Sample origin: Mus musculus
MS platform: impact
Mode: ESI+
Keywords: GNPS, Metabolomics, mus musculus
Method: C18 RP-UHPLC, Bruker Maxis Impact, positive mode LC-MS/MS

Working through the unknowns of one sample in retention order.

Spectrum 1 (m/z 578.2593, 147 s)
Main peaks, >20%: [145.0578 172.0697 [C6H10N3O3+] 202.0794 [C7H12N3O4+] 271.1018 [C10H15N4O5+] 316.1232 317.1131 384.1872 401.2140 429.2079]
Other peaks, <20%: [136.0732 156.0746 [C6H10N3O2+] 200.1367 [C9H18N3O2+] 229.0899 412.1817 [C14H30N5O7S+]]
What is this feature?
Ion C22H40N7O9S+, likely [M+H]+ of C22H39N7O9S; structure open. Likely class: Polypeptides. Estimated probability 0.88.

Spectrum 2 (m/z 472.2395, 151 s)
Main peaks, >20%: [155.0797 [C7H11N2O2+] 201.1217 [C9H17N2O3+] 244.1273 [C10H18N3O4+]]
Other peaks, <20%: [70.0646 [C4H8N+] 86.0950 [C5H12N+] 127.0839 147.0751 [C5H11N2O3+] 183.1106 [C9H15N2O2+] 187.1059 [C8H15N2O3+] 215.1006 [C9H15N2O4+] 217.0806 [C8H13N2O5+] 229.1510 243.1299 245.1284]
What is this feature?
Ion C20H34N5O8+, likely [M+H]+ of C20H33N5O8; structure open. Likely class: Polypeptides. Estimated probability 0.90.

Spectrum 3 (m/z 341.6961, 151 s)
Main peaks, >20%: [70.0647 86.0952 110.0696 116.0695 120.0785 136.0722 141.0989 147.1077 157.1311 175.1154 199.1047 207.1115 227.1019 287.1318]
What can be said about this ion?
Low-mass fragments fit 116.0695 C5H10NO2+, 86.0952 C5H12N+, 70.0647 C4H8N+.

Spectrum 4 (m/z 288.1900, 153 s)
Main peaks, >20%: [72.0802 [C4H10N+] 86.0949 [C5H12N+] 110.0698 [C5H8N3+] 129.0990 143.1150]
Other peaks, <20%: [118.0831 120.0770 130.0952 [C5H12N3O+] 132.0811 132.1001 [C6H14NO2+] 136.0737 157.0956 [C7H13N2O2+] 159.0904 [C10H11N2+] 175.1129]
Annotation?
Ion C13H26N3O4+, likely [M+H]+ of C13H25N3O4; structure open. Estimated probability 0.97.
Ranked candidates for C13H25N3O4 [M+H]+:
  Gly-Ile-Val, CCC(C)C(NC(=O)CN)C(=O)NC(C(=O)O)C(C)C: 0.07
  Gly-Val-Ile, CCC(C)C(NC(=O)C(NC(=O)CN)C(C)C)C(=O)O: 0.06
  other: 0.87

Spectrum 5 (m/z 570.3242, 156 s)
Main peaks, >20%: [215.1370 [C10H19N2O3+] 229.1277 [C9H17N4O3+] 257.1222 328.1968]
Other peaks, <20%: [155.0786 157.0949 [C7H13N2O2+] 183.1103 [C9H15N2O2+] 186.0847 [C7H12N3O3+] 216.1392 254.1481 [C12H20N3O3+] 285.1531 311.1698 356.1912 [C15H26N5O5+] 570.3253]
Annotation?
Ion C25H44N7O8+, likely [M+H]+ of C25H43N7O8; structure open. Likely class: Polypeptides. Estimated probability 0.74.

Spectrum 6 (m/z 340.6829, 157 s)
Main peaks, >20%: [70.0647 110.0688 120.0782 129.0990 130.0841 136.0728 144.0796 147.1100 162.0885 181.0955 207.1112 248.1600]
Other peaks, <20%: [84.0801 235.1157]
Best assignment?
Low-mass fragments fit 84.0801 C5H10N+, 70.0647 C4H8N+.

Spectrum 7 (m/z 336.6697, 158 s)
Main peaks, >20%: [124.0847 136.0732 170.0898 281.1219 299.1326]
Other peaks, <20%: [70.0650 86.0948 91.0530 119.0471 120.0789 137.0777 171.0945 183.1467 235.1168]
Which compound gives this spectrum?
Low-mass fragments fit 91.0530 C7H7+, 86.0948 C5H12N+, 70.0650 C4H8N+.

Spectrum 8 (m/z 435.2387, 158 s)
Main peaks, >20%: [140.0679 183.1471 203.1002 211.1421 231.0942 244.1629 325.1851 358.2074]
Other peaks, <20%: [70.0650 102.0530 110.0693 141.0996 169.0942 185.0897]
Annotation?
Likely magnesium adduct ion: MgC15H38N3O8Na+. Estimated probability 0.59.

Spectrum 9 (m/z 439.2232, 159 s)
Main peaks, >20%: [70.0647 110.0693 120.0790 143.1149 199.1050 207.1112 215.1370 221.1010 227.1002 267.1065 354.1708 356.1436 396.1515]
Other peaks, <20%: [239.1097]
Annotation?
Low-mass fragments fit 70.0647 C4H8N+.

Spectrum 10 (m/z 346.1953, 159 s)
Main peaks, >20%: [86.0955 [C5H12N+] 141.0998 [C7H13N2O+] 156.1006 [C8H14NO2+] 187.1052 [C8H15N2O3+] 201.1206 [C9H17N2O3+]]
Other peaks, <20%: [72.0803 [C4H10N+] 120.0786 132.0996 [C6H14NO2+] 142.0822 158.0964 166.0849 [C9H12NO2+] 183.1093 202.1236 203.1189]
What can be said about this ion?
Ion C15H28N3O6+, likely [M+H]+ of C15H27N3O6; structure open. Estimated probability 0.94.
Ranked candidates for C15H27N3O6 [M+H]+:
  Asp-Ile-Val, CCC(C)C(NC(=O)C(N)CC(=O)O)C(=O)NC(C(=O)O)C(C)C: 0.15
  Asp-Leu-Val, CC(C)CC(NC(=O)C(N)CC(=O)O)C(=O)NC(C(=O)O)C(C)C: 0.12
  other: 0.73

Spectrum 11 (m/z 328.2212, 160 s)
Main peaks, >20%: [70.0648 [C4H8N+] 215.1360 [C10H19N2O3+] 229.1518 [C11H21N2O3+ (C5H9NO lost)]]
Other peaks, <20%: [72.0802 [C4H10N+] 86.0953 [C5H12N+] 110.0700 [C5H8N3+] 120.0784 132.0986 136.0727 169.1313 [C9H17N2O+] 175.1139 183.1476 [C10H19N2O+] 197.1266 [C10H17N2O2+] 230.1564]
Annotation?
[M+H]+ of C16H29N3O4; a weak lead is CCC(C)C(NC(=O)C1CCCN1C(=O)C(N)C(C)C)C(=O)O or something close to it. Estimated probability 0.52.
Ranked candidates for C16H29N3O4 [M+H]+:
  CCC(C)C(NC(=O)C1CCCN1C(=O)C(N)C(C)C)C(=O)O: 0.32
  Diprotin B, CC(C)CC(NC(=O)C1CCCN1C(=O)C(N)C(C)C)C(=O)O: 0.21
  Ile-Pro-Val, CCC(C)C(N)C(=O)N1CCCC1C(=O)NC(C(=O)O)C(C)C: 0.04
  other: 0.43

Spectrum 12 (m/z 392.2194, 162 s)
Main peaks, >20%: [70.0651 [C4H8N+] 86.0950 [C5H12N+] 120.0788 129.1012 [C6H13N2O+] 130.0842 [C6H12NO2+] 136.0731 142.0582 147.1104 167.0795 [C8H11N2O2+] 181.0956 [C9H13N2O2+] 184.0692 [C7H10N3O3+] 230.1255 [C13H16N3O+] 231.1105 [C13H15N2O2+] 244.1630 [C11H22N3O3+]]
Which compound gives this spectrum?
Ion C20H30N3O5+, likely [M+H]+ of C20H29N3O5; structure open. A better scan would help confirm this. Estimated probability 0.75.
Ranked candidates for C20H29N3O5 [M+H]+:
  Ile-Pro-Tyr, CCC(C)C(N)C(=O)N1CCCC1C(=O)NC(Cc1ccc(O)cc1)C(=O)O: 0.08
  Leu-Pro-Tyr, CC(C)CC(N)C(=O)N1CCCC1C(=O)NC(Cc1ccc(O)cc1)C(=O)O: 0.03
  other: 0.89

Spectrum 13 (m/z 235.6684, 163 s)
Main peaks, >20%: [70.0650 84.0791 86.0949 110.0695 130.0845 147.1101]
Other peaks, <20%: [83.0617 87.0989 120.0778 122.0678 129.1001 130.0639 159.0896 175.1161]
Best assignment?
No annotation.

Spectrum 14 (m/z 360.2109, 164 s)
Main peaks, >20%: [70.0644 [C4H8N+] 72.0802 [C4H10N+] 84.0433 [C4H6NO+] 86.0950 [C5H12N+] 102.0535 [C4H8NO2+] 116.0673 132.1003 [C6H14NO2+] 136.0730 183.1117 [C9H15N2O2+] 197.1268 [C10H17N2O2+] 201.1210 [C9H17N2O3+] 215.1366 [C10H19N2O3+] 229.1152 [C10H17N2O4+] 243.1320 [C11H19N2O4+]]
Best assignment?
[M+H]+ of C16H29N3O6; a weak lead is Glu-Leu-Val, CC(C)CC(NC(=O)C(N)CCC(=O)O)C(=O)NC(C(=O)O)C(C)C or something close to it. Estimated probability 0.52.
Ranked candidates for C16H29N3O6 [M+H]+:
  Val-Glu-Leu, CC(C)CC(NC(=O)C(CCC(=O)O)NC(=O)C(N)C(C)C)C(=O)O: 0.11
  Glu-Leu-Val, CC(C)CC(NC(=O)C(N)CCC(=O)O)C(=O)NC(C(=O)O)C(C)C: 0.06
  Val-Glu-Ile, CCC(C)C(NC(=O)C(CCC(=O)O)NC(=O)C(N)C(C)C)C(=O)O: 0.06
  Glu-Val-Leu, CC(C)CC(NC(=O)C(NC(=O)C(N)CCC(=O)O)C(C)C)C(=O)O: 0.04
  Glu-Ile-Val, CCC(C)C(NC(=O)C(N)CCC(=O)O)C(=O)NC(C(=O)O)C(C)C: 0.03
  other: 0.70

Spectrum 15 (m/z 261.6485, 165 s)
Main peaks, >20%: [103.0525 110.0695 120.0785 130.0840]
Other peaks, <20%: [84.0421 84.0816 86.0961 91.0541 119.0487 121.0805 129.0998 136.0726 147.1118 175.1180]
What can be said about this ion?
Unknown.

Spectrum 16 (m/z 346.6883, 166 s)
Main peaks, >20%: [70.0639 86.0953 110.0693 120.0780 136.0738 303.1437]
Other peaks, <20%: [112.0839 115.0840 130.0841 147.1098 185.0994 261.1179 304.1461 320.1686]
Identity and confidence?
Low-mass fragments fit 86.0953 C5H12N+, 70.0639 C4H8N+.

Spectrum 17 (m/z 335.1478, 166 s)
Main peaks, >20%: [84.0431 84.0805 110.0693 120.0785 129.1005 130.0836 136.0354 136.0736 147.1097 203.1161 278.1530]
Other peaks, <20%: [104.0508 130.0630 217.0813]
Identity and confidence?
Low-mass fragments fit 84.0805 C5H10N+, 84.0431 C4H6NO+.

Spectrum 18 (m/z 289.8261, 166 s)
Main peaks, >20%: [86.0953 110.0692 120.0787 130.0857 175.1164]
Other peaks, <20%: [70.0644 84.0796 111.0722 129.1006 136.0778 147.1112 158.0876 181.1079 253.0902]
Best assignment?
Low-mass fragments fit 86.0953 C5H12N+, 84.0796 C5H10N+, 70.0644 C4H8N+.

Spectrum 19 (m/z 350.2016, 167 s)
Main peaks, >20%: [86.0957 [C5H12N+] 110.0691 120.0786 136.0730 147.1099 207.1110]
Other peaks, <20%: [70.0637 [C4H8N+] 129.1003 [C6H13N2O+] 130.0820 131.0791 [C5H11N2O2+] 144.0786 [C10H10N+] 162.0880 [C8H13NNaO+] 193.0943 [C10H13N2O2+] 244.1638]
Best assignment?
Ion C16H29N3NaO4+, likely [M+Na]+ of C16H29N3O4; structure open. Another ion of the same compound would help confirm this. Estimated probability 0.72.

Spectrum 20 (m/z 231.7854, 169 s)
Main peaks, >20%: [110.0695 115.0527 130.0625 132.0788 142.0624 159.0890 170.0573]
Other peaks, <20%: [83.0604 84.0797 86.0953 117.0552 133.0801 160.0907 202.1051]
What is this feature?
Not annotated.

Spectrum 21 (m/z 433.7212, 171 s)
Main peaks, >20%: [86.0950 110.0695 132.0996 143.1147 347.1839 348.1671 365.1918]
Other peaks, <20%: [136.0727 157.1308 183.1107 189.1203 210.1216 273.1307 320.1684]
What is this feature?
Low-mass fragments fit 86.0950 C5H12N+.

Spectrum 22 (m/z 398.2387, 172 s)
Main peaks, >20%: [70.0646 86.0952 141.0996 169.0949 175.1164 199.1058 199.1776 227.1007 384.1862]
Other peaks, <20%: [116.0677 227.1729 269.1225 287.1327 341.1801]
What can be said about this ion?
Low-mass fragments fit 86.0952 C5H12N+, 70.0646 C4H8N+.

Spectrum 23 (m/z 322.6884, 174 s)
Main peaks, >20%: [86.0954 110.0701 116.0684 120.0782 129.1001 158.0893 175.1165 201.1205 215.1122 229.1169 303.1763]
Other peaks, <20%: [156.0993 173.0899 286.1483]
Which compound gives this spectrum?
Low-mass fragments fit 116.0684 C5H10NO2+, 86.0954 C5H12N+.

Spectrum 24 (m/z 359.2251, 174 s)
Main peaks, >20%: [86.0954 [C5H12N+] 110.0689 [C5H8N3+] 120.0783 129.0998 [C6H13N2O+] 130.0845 [C6H12NO2+] 132.1001 [C6H14NO2+] 136.0732 141.0988 143.1153 [C7H15N2O+] 147.1095 155.1165 [C8H15N2O+] 200.1375 [C9H18N3O2+] 229.1552 [C14H19N3+•] 244.1637 [C11H22N3O3+]]
What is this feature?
Best ion formula, uncertain: C16H31N4O5+. A better scan would help confirm this. Estimated probability 0.61.

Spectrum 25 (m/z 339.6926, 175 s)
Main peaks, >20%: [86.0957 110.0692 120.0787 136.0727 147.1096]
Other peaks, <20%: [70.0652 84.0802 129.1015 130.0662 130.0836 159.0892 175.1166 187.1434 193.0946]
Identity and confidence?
Low-mass fragments fit 129.1015 C6H13N2O+, 86.0957 C5H12N+, 84.0802 C5H10N+, 70.0652 C4H8N+.

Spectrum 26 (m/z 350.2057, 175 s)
Main peaks, >20%: [86.0953 [C5H12N+] 110.0687 120.0787 136.0730]
Other peaks, <20%: [70.0651 [C4H8N+] 84.0426 [C4H6NO+] 84.0782 129.1016 [C6H13N2O+] 130.0842 [C6H12NO2+] 147.1109 175.1164 201.1197 [C9H17N2O3+] 244.1614 [C11H22N3O3+] 287.1727 [C17H23N2O2+ (CH5NO2 lost)]]
What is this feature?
Ion C18H28N3O4+, likely [M+H]+ of C18H27N3O4; structure open. Estimated probability 0.89.

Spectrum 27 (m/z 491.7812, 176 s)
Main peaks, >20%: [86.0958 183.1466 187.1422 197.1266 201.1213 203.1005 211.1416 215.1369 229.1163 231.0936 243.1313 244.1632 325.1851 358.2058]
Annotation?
Low-mass fragments fit 86.0958 C5H12N+.

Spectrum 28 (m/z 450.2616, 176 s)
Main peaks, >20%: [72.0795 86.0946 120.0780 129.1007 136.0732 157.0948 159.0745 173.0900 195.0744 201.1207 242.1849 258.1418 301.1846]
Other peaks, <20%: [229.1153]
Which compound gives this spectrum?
Low-mass fragments fit 86.0946 C5H12N+, 72.0795 C4H10N+.

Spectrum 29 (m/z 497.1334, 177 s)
Main peaks, >20%: [130.0475 [C5H8NO3+] 148.0370 [C8H6NO2+] 172.0582 [C7H10NO4+] 247.0721 275.0674]
Other peaks, <20%: [76.0212 [C2H6NS+] 142.0294 149.0401 162.0201 [C5H8NO3S+] 170.0247 [C7H8NO2S+] 179.0461 189.0300 229.0621 282.0888]
Identity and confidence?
Ion C20H25N4O9S+, likely [M+H]+ of C20H24N4O9S; structure open. Likely class: Carboxylic acids and derivatives. Estimated probability 0.81.
Ranked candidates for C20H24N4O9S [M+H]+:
  CC(=O)NC(CCC(=O)NC(CSC(=O)c1ccccc1NC=O)C(=O)NCC(=O)O)C(=O)O (in silico): 0.10
  other: 0.90
